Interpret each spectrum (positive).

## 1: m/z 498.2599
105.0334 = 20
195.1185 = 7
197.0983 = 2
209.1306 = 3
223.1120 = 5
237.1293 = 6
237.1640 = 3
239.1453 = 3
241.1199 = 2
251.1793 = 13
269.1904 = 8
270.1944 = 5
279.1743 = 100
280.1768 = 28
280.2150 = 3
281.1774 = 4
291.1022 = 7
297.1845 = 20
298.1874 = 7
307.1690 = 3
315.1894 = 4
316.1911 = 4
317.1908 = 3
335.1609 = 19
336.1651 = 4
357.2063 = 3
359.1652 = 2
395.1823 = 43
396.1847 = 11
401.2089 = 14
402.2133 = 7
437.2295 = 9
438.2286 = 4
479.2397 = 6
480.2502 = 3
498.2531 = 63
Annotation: Ranked ion formulas (unconfirmed): C25H41NO7P+ (score 0.59, explains 100%); C27H36N3O6+ (score 0.22, explains 100%). The first would be C25H40NO7P as [M+H]+. Under C25H41NO7P+: fragments: 401.2089 C20H34O6P+, 105.0334 C7H5O+. It comes off at 4.9 min.

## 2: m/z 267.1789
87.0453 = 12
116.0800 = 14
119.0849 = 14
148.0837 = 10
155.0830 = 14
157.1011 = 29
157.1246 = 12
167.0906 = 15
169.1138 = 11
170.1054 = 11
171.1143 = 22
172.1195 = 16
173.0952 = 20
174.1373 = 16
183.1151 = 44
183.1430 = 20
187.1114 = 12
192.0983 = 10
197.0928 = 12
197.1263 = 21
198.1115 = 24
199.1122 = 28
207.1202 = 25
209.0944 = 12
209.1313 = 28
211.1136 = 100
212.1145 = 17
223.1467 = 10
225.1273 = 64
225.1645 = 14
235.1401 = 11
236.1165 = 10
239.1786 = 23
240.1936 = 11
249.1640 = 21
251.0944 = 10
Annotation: Small ions: 116.0800 C4H10N3O+. It comes off at 5.0 min.

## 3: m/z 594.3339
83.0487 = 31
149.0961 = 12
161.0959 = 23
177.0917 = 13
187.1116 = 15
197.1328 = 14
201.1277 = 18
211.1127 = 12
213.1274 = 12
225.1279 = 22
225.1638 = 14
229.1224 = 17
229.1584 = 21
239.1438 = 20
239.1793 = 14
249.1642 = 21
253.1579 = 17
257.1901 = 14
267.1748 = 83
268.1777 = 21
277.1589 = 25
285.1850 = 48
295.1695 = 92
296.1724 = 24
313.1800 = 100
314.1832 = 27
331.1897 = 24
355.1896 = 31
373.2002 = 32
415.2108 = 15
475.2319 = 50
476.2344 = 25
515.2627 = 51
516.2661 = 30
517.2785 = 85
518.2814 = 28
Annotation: Best ion formula, uncertain: C31H48NO10+. This scan alone may not settle the call. It comes off at 5.1 min.

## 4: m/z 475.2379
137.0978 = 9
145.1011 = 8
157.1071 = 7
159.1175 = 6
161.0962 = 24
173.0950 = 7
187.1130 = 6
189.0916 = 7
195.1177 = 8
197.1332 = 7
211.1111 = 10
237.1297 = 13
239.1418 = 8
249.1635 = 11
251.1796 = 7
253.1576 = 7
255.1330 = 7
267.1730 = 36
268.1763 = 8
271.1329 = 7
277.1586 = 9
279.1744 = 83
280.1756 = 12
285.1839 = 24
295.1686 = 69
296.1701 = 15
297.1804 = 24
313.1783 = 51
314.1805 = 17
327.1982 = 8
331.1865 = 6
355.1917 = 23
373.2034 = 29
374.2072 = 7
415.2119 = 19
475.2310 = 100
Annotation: Best ion formula, uncertain: C26H35O8+. This scan alone may not settle the call. It comes off at 5.2 min.

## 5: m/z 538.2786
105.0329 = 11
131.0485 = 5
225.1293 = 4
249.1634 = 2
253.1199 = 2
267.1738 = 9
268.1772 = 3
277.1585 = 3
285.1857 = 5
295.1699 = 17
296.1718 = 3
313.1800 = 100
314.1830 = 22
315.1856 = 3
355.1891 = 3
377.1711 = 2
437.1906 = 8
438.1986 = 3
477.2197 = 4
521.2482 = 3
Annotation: Fragments: 437.1906 C26H29O6+, 285.1857 C19H25O2+, 267.1738 C19H23O+, 131.0485 C9H7O+, 105.0329 C7H5O+. C31H40NO7+; most likely C31H36O7 as [M+NH4]+. No structure assigned. It comes off at 5.3 min.

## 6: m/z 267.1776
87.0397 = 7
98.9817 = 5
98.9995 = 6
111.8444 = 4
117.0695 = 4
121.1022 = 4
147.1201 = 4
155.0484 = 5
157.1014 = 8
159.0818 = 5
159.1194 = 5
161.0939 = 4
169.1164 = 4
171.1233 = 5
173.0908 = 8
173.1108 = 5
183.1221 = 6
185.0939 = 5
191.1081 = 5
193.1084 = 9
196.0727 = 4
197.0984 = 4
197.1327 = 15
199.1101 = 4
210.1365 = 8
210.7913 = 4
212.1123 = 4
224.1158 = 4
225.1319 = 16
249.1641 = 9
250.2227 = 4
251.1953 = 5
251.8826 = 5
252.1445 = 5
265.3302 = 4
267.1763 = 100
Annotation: Neutral losses: C3H6 to 225.1319. Best ion formula, uncertain: C19H23O+. This scan alone may not settle the call. It comes off at 5.4 min.

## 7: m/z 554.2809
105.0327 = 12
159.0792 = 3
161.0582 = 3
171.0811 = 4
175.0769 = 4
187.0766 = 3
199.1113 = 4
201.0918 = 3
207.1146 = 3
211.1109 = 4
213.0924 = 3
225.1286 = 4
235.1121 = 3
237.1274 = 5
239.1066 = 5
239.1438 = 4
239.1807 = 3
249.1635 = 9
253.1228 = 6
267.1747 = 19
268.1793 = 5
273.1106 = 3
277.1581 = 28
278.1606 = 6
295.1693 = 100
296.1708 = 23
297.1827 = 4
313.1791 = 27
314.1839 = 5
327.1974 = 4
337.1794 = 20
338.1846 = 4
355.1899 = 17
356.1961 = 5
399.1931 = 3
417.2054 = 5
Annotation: Fragments: 355.1899 C22H27O4+, 337.1794 C22H25O3+, 277.1581 C20H21O+, 267.1747 C19H23O+. C31H40NO8+; most likely C31H36O8 as [M+NH4]+. No structure assigned. Class: Prenol lipids. It comes off at 5.4 min.

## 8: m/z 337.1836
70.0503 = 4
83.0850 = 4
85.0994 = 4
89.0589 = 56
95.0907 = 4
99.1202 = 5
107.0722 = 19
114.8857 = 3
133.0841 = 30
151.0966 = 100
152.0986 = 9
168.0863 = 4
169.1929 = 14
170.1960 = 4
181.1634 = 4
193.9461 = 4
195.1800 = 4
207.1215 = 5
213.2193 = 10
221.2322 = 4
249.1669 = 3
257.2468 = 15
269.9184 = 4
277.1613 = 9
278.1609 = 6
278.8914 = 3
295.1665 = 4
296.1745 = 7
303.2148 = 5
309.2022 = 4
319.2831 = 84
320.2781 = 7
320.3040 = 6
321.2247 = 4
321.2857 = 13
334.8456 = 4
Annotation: Small ions: 169.1929 C12H25+, 89.0589 C4H9O2+. Commonly read as 89.0589 (polyethylene glycol unit), though other structures fit. It comes off at 5.7 min.

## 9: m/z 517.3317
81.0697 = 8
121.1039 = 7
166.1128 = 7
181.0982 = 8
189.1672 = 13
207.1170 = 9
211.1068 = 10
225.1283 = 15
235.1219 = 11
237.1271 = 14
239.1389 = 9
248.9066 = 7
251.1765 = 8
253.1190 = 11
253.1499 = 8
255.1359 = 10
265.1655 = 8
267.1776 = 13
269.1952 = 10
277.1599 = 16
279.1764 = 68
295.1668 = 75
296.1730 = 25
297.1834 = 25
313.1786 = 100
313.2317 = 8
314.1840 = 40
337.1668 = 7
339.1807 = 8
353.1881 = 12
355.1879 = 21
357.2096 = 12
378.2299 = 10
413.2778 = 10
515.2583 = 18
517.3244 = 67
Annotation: Ranked ion formulas (unconfirmed): C26H49N2O6S+ (score 0.19, explains 96%). It comes off at 5.7 min.

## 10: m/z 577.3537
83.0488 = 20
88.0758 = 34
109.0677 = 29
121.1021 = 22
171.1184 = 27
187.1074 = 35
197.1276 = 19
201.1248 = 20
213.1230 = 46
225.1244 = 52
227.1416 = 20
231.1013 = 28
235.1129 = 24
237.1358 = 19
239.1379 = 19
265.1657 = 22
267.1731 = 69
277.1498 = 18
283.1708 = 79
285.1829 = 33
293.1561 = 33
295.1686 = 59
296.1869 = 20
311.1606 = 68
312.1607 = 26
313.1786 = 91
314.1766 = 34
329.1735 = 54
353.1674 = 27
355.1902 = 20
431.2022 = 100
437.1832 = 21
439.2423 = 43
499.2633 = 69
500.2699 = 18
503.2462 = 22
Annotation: Best ion formula, uncertain: C31H49N2O8+. This ion alone may not settle the call. It comes off at 5.9 min.

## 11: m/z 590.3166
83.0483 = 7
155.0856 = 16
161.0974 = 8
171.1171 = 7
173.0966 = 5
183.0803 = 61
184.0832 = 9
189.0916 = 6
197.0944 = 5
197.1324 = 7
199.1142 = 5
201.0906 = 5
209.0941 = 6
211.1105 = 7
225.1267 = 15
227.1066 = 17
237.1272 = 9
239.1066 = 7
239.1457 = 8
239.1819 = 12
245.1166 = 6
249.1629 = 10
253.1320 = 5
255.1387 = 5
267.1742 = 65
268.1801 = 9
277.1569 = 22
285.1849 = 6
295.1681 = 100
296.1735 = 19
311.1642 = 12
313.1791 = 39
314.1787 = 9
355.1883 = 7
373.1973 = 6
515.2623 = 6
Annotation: Fragment formulas: 277.1569 C20H21O+, 267.1742 C19H23O+, 183.0803 C13H11O+. Best ion formula, uncertain: C28H48NO12+. It comes off at 5.9 min.

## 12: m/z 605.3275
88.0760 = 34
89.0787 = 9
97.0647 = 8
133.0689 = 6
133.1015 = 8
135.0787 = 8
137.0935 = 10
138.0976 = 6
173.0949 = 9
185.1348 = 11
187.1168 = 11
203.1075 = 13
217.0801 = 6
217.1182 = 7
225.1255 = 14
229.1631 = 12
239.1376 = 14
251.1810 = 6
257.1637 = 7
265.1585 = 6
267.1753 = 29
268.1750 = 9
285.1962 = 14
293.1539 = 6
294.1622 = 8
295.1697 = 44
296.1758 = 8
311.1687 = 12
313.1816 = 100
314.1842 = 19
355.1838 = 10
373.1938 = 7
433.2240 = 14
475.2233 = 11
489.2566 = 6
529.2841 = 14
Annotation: Small ions: 88.0760 C4H10NO+. It comes off at 6.1 min.

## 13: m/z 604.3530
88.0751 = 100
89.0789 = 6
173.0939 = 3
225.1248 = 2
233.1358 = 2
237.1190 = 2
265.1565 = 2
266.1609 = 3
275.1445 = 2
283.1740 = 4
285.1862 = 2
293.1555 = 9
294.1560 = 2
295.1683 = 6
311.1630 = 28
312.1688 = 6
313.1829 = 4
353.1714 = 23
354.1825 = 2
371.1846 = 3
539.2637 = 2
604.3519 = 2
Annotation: Small ions: 88.0751 C4H10NO+. Ranked ion formulas (unconfirmed): C30H56NO7P2+ (score 0.20, explains 92%). It comes off at 6.5 min.

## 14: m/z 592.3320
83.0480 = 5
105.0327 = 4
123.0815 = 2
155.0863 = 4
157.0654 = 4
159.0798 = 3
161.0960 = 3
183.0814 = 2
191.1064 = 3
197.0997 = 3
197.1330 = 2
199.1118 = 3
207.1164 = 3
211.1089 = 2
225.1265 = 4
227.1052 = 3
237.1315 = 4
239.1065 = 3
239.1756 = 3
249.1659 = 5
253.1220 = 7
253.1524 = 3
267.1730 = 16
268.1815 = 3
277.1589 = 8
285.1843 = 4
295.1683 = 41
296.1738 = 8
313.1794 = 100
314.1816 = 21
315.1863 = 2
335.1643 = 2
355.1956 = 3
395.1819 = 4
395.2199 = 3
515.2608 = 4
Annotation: Ranked ion formulas (unconfirmed): C28H50NO12+ (score 0.34, explains 94%). It comes off at 7.3 min.

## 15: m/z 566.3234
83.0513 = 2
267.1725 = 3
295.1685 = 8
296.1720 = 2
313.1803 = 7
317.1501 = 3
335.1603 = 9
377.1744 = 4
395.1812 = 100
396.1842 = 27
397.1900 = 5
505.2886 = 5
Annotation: Best ion formula, uncertain: C30H46NO9+. The selected precursor is its M+2 isotope peak. It comes off at 7.4 min.

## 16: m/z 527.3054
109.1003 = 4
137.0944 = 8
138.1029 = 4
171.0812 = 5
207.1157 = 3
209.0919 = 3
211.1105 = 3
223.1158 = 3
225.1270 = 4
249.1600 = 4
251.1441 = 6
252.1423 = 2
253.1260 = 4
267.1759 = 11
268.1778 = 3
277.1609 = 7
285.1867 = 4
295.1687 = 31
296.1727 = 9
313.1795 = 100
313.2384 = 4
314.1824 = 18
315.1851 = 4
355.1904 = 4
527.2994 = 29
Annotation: Fragment formulas: 267.1759 C19H23O+, 251.1441 C18H19O+, 171.0812 C12H11O+, 137.0944 C9H13O+. Best ion formula, uncertain: C31H43O7+. It comes off at 7.6 min.

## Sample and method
Species: Euphorbia abdelkuri
Acquired on: Maxis II q-TOF
Preparation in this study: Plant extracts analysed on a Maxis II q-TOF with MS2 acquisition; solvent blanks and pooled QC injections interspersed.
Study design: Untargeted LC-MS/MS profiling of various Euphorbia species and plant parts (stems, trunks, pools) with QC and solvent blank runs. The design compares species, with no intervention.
Study: Various plant parts
